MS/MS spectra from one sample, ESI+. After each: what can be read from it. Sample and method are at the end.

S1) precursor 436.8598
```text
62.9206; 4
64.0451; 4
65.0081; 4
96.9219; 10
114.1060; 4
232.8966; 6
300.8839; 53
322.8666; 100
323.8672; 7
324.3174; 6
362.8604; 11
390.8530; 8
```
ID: Reads as inorganic or metal-containing ion. (p = 0.80). Elutes at 9.1 min.

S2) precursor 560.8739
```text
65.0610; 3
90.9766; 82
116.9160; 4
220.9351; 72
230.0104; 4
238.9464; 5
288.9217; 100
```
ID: Reads as inorganic or metal-containing ion. (p = 0.80). Elutes at 8.4 min.

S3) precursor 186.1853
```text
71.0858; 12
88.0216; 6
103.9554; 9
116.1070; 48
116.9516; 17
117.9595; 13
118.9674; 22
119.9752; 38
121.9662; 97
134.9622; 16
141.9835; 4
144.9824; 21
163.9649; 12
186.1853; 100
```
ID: Likely formula C11H23NO ([M+H]+, ion C11H24NO+). Some main peaks are unassigned, so the spectrum may be mixed. Elutes at 9.2 min.

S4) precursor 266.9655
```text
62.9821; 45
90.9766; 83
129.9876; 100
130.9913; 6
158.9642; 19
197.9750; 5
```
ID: Reads as inorganic or metal-containing ion. (p = 0.80). Elutes at 9.3 min.

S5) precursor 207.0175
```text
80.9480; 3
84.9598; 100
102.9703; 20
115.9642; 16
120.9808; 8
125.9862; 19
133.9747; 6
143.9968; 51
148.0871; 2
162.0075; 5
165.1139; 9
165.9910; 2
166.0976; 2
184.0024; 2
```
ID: Reads as inorganic or metal-containing ion. (p = 0.80). Elutes at 8.6 min.

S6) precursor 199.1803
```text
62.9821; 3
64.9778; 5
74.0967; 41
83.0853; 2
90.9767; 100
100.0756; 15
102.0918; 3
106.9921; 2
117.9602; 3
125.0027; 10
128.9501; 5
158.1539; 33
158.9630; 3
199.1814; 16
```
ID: Ion formula probably C11H23N2O+. Elutes at 8.4 min.

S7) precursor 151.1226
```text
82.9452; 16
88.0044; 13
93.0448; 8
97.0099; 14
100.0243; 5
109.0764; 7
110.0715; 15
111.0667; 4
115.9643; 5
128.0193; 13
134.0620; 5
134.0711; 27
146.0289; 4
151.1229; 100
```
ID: Ion formula probably C9H15N2+. The call may need more than this one scan. Elutes at 9.3 min.

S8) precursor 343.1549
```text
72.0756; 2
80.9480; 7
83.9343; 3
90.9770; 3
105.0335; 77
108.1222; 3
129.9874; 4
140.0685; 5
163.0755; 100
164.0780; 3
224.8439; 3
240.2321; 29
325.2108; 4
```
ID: Formula candidates: C20H23O5+ 0.15. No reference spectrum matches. Elutes at 8.7 min.

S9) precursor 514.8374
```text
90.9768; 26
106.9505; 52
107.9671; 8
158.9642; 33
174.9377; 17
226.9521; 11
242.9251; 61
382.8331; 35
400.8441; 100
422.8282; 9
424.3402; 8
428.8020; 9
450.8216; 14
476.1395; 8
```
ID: Reads as inorganic or metal-containing ion. (p = 0.65). Elutes at 9.0 min.

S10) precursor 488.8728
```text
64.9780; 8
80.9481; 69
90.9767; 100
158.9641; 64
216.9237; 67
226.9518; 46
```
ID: Reads as inorganic or metal-containing ion. (p = 0.80). Elutes at 8.7 min.

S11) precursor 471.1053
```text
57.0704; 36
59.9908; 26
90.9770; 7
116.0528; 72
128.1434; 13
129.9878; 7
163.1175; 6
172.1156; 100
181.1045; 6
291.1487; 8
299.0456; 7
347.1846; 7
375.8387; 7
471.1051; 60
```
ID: Probably not a sample metabolite as such: aluminium adduct ion, AlC17H25O12Na+. (p = 0.61). Elutes at 8.5 min.

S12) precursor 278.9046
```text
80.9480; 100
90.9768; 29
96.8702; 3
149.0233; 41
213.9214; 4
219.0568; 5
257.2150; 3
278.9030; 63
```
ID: Reads as inorganic or metal-containing ion. (p = 0.80). Elutes at 8.5 min.

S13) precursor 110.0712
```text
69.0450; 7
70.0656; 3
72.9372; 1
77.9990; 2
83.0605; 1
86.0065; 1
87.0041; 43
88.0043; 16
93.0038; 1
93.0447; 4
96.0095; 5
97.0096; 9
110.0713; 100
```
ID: Ion formula probably C5H8N3+. The call may need more than this one scan. Elutes at 9.4 min.

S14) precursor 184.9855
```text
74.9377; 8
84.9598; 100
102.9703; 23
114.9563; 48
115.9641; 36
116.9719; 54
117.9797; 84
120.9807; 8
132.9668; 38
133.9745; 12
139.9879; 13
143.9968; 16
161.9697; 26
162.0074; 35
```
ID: Reads as inorganic or metal-containing ion. (p = 0.80). Elutes at 8.2 min.

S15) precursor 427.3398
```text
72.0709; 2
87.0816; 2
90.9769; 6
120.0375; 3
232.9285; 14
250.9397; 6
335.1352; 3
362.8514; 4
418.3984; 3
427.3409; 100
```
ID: Ion formula probably C23H48NaO5+. This ion alone may not settle the call. Elutes at 8.1 min.

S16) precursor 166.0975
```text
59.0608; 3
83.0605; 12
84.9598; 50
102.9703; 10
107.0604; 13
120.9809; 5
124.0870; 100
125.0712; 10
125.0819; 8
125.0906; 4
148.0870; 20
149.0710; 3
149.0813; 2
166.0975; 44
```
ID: Likely formula C8H11N3O ([M+H]+, ion C8H12N3O+). (p = 0.87). Elutes at 9.4 min.
Candidates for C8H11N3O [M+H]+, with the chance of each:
  N-(2,4-diaminophenyl)acetamide, CC(=O)Nc1ccc(N)cc1N 0.05
  CC(=O)Nc1cnc(C)nc1C (in silico) 0.05
  N-(2,5-dimethylpyrimidin-4-yl)acetamide, CC(=O)Nc1nc(C)ncc1C (in silico) 0.03
  something else 0.87
Peaks:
  83.0605 C4H7N2+ loss of C4H5NO
  107.0604 C6H7N2+ loss of C2H5NO
  124.0870 C6H10N3+ loss of C2H2O
  125.0712 C6H9N2O+ loss of C2H3N
  148.0870 C8H10N3+ loss of H2O
  166.0975 C8H12N3O+ precursor

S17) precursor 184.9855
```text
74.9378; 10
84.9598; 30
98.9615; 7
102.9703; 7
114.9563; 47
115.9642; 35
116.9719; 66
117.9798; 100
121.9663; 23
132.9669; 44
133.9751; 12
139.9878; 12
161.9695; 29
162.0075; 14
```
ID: Reads as inorganic or metal-containing ion. (p = 0.80). Elutes at 8.7 min.

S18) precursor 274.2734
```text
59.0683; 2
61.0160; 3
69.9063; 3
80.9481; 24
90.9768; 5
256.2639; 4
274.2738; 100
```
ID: Ion formula probably C16H36NO2+. Elutes at 9.1 min.

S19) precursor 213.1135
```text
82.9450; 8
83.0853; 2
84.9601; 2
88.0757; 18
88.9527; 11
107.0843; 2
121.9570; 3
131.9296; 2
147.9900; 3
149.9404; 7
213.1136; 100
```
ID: No confident formula. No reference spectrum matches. Elutes at 8.3 min.

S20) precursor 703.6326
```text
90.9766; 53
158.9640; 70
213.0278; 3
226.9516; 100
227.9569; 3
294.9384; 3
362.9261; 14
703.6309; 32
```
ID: The ion is C42H84N2NaO4+. This ion alone may not settle the call. Some main peaks are unassigned, so the spectrum may be mixed. Elutes at 8.9 min.

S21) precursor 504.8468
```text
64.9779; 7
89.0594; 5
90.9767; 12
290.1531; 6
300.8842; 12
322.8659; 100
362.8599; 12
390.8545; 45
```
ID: Reads as inorganic or metal-containing ion. (p = 0.80). Elutes at 8.9 min.

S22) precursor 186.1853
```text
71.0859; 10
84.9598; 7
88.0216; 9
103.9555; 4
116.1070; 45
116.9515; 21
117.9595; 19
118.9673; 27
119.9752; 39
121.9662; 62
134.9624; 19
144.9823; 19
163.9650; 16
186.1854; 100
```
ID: Likely formula C11H23NO ([M+H]+, ion C11H24NO+). Some main peaks are unassigned, so the spectrum may be mixed. Elutes at 8.7 min.

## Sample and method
Instrument: Q Exactive
Study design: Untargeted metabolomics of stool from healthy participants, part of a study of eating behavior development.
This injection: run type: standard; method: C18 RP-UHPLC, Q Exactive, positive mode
Dataset: SEED Group - Eating behavior development in infants
